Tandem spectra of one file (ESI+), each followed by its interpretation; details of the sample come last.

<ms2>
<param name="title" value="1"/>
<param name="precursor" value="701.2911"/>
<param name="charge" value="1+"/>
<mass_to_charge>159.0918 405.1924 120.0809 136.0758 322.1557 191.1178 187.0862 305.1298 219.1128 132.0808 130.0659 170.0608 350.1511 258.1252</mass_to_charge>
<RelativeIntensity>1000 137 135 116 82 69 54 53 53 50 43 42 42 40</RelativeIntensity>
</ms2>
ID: Fragments with one fitting formula: 159.0918 C10H11N2+, 120.0809 C8H10N+. Possible markers: 159.0918 (tryptophan immonium). Retention 303 s.

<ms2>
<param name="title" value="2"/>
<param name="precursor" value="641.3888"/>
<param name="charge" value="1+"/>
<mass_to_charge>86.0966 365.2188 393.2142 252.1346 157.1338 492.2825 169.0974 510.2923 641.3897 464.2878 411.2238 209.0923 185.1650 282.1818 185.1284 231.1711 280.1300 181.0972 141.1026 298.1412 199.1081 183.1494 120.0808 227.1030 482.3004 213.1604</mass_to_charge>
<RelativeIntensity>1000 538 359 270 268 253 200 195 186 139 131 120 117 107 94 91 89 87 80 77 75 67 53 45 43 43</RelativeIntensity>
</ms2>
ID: Fragments with one fitting formula: 157.1338 C8H17N2O+, 141.1026 C7H13N2O+, 120.0808 C8H10N+, 86.0966 C5H12N+. Possible markers: 86.0966 (leucine or isoleucine immonium). Tentative formulas, best first: C30H53N6O9+ (score 0.32, explains 100%). Retention 297 s.

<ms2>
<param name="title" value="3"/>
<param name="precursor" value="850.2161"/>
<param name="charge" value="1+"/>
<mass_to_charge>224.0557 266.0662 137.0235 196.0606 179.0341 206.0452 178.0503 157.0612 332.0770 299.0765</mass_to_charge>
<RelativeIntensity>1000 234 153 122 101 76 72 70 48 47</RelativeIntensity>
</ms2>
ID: [M+H]+ of C36H39N3O21; a weak lead is O=C(NC(COC(=O)C(COC(=O)C(CO)NC(=O)c1cccc(O)c1O)NC(=O)c1cccc(O)c1O)C(=O)O)c1cc(C2OC(CO)C(O)C(O)C2O)cc(O)c1O or something close to it. Likely class: Peptidomimetics. Retention 303 s.
Possible structures for C36H39N3O21 [M+H]+ (probability): O=C(NC(COC(=O)C(COC(=O)C(CO)NC(=O)c1cccc(O)c1O)NC(=O)c1cccc(O)c1O)C(=O)O)c1cc(C2OC(CO)C(O)C(O)C2O)cc(O)c1O (0.18); something else (0.82)
Peaks: m/z 137.0235 C7H5O3+; m/z 157.0612 C6H9N2O3+; m/z 178.0503 C9H8NO3+; m/z 179.0341 C9H7O4+; m/z 196.0606 C9H10NO4+; m/z 206.0452 C10H8NO4+; m/z 224.0557 C10H10NO5+; m/z 266.0662 C12H12NO6+; m/z 299.0765 C13H15O8+; m/z 332.0770 C16H14NO7+

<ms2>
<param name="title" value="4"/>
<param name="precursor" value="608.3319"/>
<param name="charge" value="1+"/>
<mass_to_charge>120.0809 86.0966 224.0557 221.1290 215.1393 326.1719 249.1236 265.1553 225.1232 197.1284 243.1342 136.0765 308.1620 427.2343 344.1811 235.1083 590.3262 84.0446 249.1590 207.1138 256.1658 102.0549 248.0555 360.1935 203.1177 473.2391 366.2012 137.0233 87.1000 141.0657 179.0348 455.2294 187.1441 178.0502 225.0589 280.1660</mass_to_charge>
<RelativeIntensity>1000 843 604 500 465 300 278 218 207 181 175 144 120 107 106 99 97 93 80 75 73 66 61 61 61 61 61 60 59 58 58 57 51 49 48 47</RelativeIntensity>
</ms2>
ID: Ion C29H46N5O9+, likely [M+H]+ of C29H45N5O9; structure open. A better scan would help confirm this. Retention 298 s.
Peaks: m/z 84.0446 C4H6NO+; m/z 86.0966 C5H12N+; m/z 102.0549 C4H8NO2+; m/z 120.0809 C8H10N+; m/z 136.0765 C8H10NO+; m/z 137.0233 C7H5O3+; m/z 141.0657 C6H9N2O2+; m/z 178.0502 C9H8NO3+; m/z 187.1441 C9H19N2O2+; m/z 197.1284 C10H17N2O2+; m/z 203.1177 C12H15N2O+; m/z 207.1138 C11H15N2O2+; m/z 215.1393 C10H19N2O3+; m/z 221.1290 C12H17N2O2+; m/z 224.0557 C10H10NO5+; m/z 225.1232 C11H17N2O3+; m/z 235.1083 C12H15N2O3+; m/z 243.1342 C11H19N2O4+; m/z 248.0555 C12H10NO5+; m/z 249.1236 C13H17N2O3+; m/z 256.1658 C12H22N3O3+; m/z 265.1553 C14H21N2O3+; m/z 280.1660 C14H22N3O3+; m/z 308.1620 C15H22N3O4+; m/z 326.1719 C15H24N3O5+; m/z 344.1811 C15H26N3O6+; m/z 366.2012 C18H28N3O5+; m/z 455.2294 C23H35O9+; m/z 473.2391 C24H33N4O6+

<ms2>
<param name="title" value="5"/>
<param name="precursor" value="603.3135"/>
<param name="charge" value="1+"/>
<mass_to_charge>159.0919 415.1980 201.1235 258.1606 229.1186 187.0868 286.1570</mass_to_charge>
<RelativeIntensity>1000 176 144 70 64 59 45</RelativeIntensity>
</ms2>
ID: Ion formula probably C29H43N6O8+. Retention 305 s.
Peaks: m/z 159.0919 C10H11N2+; m/z 187.0868 C11H11N2O+; m/z 201.1235 C9H17N2O3+; m/z 229.1186 C10H17N2O4+; m/z 258.1606 C15H20N3O+; m/z 415.1980 C21H27N4O5+

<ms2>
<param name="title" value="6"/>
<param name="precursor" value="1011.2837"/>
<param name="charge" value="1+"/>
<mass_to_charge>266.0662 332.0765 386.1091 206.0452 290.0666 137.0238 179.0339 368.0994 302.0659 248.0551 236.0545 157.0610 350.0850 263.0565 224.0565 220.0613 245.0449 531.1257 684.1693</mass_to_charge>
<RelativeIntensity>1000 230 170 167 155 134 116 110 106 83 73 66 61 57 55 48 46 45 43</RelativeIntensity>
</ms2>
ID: Ion C42H51N4O25+, likely [M+NH4]+ of C42H47N3O25; structure open. A better scan would help confirm this. Retention 297 s.
Possible structures for C42H47N3O25 [M+NH4]+ (probability): diglucosyl-enterobactin, O=C(NC1COC(=O)C(NC(=O)c2cc(C3OC(CO)C(O)C(O)C3O)cc(O)c2O)COC(=O)C(NC(=O)c2cc(C3OC(CO)C(O)C(O)C3O)cc(O)c2O)COC1=O)c1cccc(O)c1O (0.41); something else (0.59)
Peaks: m/z 137.0238 C7H5O3+; m/z 157.0610 C6H9N2O3+; m/z 179.0339 C9H7O4+; m/z 206.0452 C10H8NO4+; m/z 220.0613 C11H10NO4+; m/z 224.0565 C10H10NO5+; m/z 248.0551 C12H10NO5+; m/z 266.0662 C12H12NO6+; m/z 290.0666 C14H12NO6+; m/z 302.0659 C15H12NO6+; m/z 332.0765 C16H14NO7+; m/z 368.0994 C16H18NO9+; m/z 386.1091 C16H20NO10+; m/z 684.1693 C31H30N3O15+

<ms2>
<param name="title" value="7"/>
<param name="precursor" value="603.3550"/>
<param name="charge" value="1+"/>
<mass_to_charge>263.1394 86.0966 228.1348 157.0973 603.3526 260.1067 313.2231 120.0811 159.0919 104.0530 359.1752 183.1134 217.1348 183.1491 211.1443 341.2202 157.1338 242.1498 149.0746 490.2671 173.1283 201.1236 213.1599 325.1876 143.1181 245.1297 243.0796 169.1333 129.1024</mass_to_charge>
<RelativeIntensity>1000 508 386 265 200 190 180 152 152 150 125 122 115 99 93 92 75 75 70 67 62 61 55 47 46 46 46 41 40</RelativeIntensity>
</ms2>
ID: Fragments with one fitting formula: 159.0919 C10H11N2+, 157.1338 C8H17N2O+, 120.0811 C8H10N+, 86.0966 C5H12N+. Possible markers: 159.0919 (tryptophan immonium), 120.0811 (phenylalanine immonium), 86.0966 (leucine or isoleucine immonium). Tentative formulas, best first: C27H51N6O7S+ (score 0.21, explains 97%); C35H47N4O5+ (score 0.14, explains 89%). Retention 298 s.

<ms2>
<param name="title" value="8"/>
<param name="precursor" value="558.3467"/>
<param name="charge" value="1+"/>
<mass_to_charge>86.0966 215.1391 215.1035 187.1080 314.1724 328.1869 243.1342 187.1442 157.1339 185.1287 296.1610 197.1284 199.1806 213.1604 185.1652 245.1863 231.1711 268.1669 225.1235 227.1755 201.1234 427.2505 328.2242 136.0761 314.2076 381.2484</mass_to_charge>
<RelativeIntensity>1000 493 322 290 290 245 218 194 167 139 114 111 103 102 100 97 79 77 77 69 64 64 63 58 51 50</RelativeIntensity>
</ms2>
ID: Fragments with one fitting formula: 157.1339 C8H17N2O+, 136.0761 C8H10NO+, 86.0966 C5H12N+. Possible markers: 86.0966 (leucine or isoleucine immonium). Retention 307 s.

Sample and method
Organism or sample type: Escherichia coli
Instrument: Q Exactive
Preparation in this study: Culture extracts and standards analysed by LC-MS on a Q Exactive, native mode or chelomics mode with post-column metal (Fe, Cu, Zn) addition.
Material: culture extract
Method: chelomics with zinc
Strain: Nissle
Treatment: domoic acid
Project: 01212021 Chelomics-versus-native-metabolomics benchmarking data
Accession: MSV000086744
